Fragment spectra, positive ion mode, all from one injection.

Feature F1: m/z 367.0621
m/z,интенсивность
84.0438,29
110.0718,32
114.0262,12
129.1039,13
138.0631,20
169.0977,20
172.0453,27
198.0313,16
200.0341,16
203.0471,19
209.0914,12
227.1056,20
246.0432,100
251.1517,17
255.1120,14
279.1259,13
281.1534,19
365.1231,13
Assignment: Low-mass fragments fit 84.0438 C4H6NO+. Formula: undetermined. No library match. Retention 1.4 min.

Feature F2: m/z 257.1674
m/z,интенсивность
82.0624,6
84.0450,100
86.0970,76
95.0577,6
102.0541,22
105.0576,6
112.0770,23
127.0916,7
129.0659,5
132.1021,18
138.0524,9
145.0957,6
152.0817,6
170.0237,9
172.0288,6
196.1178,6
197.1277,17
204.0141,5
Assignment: Low-mass fragments fit 86.0970 C5H12N+, 84.0450 C4H6NO+. Formula: undetermined. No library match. Retention 1.5 min.

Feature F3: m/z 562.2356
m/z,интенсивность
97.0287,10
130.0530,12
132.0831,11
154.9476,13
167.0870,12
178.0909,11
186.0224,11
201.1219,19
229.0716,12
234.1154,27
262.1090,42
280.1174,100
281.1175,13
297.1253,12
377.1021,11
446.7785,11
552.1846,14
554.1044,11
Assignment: Low-mass fragments fit 97.0287 C5H5O2+. Formula: undetermined. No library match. Retention 1.6 min.

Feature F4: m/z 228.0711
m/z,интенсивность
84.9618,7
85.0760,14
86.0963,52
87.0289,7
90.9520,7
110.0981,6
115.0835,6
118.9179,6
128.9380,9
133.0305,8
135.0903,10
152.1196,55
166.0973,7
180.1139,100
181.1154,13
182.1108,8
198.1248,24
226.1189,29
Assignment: Formula: undetermined. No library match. Retention 1.6 min.

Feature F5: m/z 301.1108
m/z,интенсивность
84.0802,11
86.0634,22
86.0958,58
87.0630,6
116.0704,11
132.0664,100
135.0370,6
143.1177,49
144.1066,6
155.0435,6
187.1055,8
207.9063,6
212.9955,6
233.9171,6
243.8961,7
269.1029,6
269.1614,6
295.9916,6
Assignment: Low-mass fragments fit 132.0664 C5H10NO3+, 116.0704 C5H10NO2+, 86.0958 C5H12N+, 84.0802 C5H10N+. Formula: undetermined. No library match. Retention 1.8 min.

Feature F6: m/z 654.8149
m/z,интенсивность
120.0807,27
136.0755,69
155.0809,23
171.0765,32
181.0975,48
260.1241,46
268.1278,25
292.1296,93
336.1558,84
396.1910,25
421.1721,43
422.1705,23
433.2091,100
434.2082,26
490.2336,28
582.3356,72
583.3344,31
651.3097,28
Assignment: Low-mass fragments fit 120.0807 C8H10N+. Formula: undetermined. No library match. Retention 2.5 min.

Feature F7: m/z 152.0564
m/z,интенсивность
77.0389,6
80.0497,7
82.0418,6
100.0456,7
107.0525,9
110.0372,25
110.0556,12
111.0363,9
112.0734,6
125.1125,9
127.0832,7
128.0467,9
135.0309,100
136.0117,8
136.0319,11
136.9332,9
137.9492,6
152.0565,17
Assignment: Composition C5H6N5O+; not identified further. This scan alone may not settle the call. Retention 2.8 min.
Peak formulas, by exact mass: 152.0565: C5H6N5O+ (precursor); 135.0309: C5H3N4O+ (NH3 lost)

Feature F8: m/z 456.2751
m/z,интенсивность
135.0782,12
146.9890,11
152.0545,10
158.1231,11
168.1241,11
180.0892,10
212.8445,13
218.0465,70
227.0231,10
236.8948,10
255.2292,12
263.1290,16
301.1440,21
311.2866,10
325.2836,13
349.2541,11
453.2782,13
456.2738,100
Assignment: Composition C22H43NNaO5S+; not identified further. Another ion of the same compound would help confirm this. Retention 6.5 min.

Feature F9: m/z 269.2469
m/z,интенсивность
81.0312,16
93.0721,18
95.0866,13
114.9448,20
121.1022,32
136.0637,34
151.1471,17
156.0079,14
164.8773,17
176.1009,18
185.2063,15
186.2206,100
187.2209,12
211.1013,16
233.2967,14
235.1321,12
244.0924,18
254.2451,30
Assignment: Best ion formula, uncertain: C17H33O2+. This scan alone may not settle the call. Much of the strong signal is not assigned to this ion. Retention 6.8 min.

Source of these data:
Source given for the study: multiple bacteria species
Acquired on: maXis
Study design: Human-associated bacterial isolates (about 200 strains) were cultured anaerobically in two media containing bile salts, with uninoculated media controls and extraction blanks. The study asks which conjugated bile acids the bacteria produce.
Extract: methanol
Medium: fecal culture medium with bile salts
Material: bacterial culture
Method: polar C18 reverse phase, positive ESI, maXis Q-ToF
Time: 72 h anaerobic incubation
Strain: Bacteroides sp. 2_1_16
Title: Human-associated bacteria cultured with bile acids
